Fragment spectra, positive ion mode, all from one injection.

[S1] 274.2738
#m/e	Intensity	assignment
57.070	0.04	C4H9+
70.035	0.03
70.065	0.06	C4H8N+
88.076	0.15	C4H10NO+
102.092	0.05	C5H12NO+
106.087	0.07	C4H12NO2+
217.835	0.19
232.940	0.04
256.264	0.06	C16H34NO+ loss of H2O
274.274	1.00	C16H36NO2+ precursor
-> The ion is C16H36NO2+. RT 643 s.

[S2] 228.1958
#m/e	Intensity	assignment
55.055	0.25	C4H7+
57.071	0.15	C4H9+
67.055	0.39	C5H7+
69.071	0.20	C5H9+
81.070	0.45	C6H9+
83.086	0.48	C6H11+
95.086	1.00	C7H11+
97.102	0.20	C7H13+
109.102	0.62	C8H13+
175.148	0.30	C13H19+ loss of 2 H2O + NH3
-> Likely formula C13H25NO2 ([M+H]+, ion C13H26NO2+). RT 871 s.

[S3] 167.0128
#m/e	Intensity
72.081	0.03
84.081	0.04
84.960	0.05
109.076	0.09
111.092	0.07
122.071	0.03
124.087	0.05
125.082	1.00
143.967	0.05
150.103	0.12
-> Likely inorganic or metal-containing ion. This scan alone may not settle the call. RT 842 s.

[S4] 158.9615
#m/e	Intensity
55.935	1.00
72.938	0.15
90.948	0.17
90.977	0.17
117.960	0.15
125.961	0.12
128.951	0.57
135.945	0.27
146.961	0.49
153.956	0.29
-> Likely inorganic or metal-containing ion. RT 586 s.

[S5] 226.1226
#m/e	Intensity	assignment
82.934	0.05
90.977	0.11
105.034	0.53	C7H5O+
109.976	0.05
134.060	0.19	C8H8NO+ loss of C7H8
148.075	0.10	C9H10NO+ loss of C6H6
211.100	0.42	C14H13NO+•
217.939	0.26
226.123	1.00	C15H16NO+ precursor
-> [M+H]+ of C15H15NO; best candidate, uncertain: [4-(dimethylamino)phenyl]-phenylmethanone, CN(C)c1ccc(C(=O)c2ccccc2)cc1. Class: Benzene and substituted derivatives. RT 556 s.
Candidates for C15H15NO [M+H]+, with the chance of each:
[4-(dimethylamino)phenyl]-phenylmethanone, CN(C)c1ccc(C(=O)c2ccccc2)cc1 (0.69)
other (0.31)

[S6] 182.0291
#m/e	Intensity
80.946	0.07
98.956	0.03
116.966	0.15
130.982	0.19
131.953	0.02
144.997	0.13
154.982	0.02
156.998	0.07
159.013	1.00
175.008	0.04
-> Likely inorganic or metal-containing ion. This scan alone may not settle the call. RT 45 s.

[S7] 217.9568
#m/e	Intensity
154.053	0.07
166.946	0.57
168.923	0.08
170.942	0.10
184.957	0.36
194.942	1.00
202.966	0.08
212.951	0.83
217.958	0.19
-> Likely inorganic or metal-containing ion. RT 20 s.

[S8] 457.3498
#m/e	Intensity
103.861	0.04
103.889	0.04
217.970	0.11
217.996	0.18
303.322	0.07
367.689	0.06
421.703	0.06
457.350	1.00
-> The ion is C24H50NaO6+. Another ion of the same compound would help confirm this. RT 652 s.

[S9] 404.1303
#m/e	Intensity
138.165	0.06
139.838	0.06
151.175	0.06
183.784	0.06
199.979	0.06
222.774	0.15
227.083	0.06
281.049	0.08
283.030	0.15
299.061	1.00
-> Likely siloxane background ion. RT 890 s.

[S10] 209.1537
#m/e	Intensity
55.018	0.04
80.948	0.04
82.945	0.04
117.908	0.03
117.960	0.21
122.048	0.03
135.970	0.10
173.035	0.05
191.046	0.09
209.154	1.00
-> Ion formula probably C13H21O2+. The call may need more than this one scan. RT 596 s.

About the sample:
Mass spectrometer: Q Exactive HF
Run type: blank
Dataset: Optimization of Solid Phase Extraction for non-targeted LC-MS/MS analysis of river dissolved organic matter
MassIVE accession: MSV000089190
